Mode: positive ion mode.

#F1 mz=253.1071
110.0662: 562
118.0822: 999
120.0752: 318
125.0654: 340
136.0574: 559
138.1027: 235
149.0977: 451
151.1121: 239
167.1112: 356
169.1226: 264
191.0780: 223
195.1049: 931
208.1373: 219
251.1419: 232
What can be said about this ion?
Low-mass fragments fit 151.1121 C10H15O+. Elutes at 0.6 min.

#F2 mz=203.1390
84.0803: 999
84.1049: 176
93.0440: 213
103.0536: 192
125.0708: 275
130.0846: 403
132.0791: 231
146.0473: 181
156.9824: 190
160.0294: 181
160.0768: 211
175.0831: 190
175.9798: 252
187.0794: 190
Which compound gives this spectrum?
Best ion formula, uncertain: C9H19N2O3+. Much of the strong signal is not assigned to this ion. Elutes at 0.8 min.

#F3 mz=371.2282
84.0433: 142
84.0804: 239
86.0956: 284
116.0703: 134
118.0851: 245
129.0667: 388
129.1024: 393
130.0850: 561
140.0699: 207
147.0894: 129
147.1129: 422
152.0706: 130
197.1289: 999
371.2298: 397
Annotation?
Composition C17H31N4O5+; not identified further. This scan alone may not settle the call. Elutes at 0.7 min.
Peak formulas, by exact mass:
- 84.0804 C5H10N+
- 86.0956 C5H12N+
- 116.0703 C5H10NO2+
- 129.0667 C5H9N2O2+
- 129.1024 C6H13N2O+
- 140.0699 C7H10NO2+
- 147.1129 C6H15N2O2+
- 152.0706 C8H10NO2+
- 197.1289 C10H17N2O2+
- 371.2298 C17H31N4O5+ (precursor)

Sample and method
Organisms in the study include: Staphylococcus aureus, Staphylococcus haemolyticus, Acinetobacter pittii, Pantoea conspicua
MS platform: maXis
This injection: method: C18 reversed phase, positive mode, maXis Impact; extract: 50% methanol; material: bacterial isolate extract
Dataset: Metabolome vs Metagenome Project
Tags: Bacteria, ISS
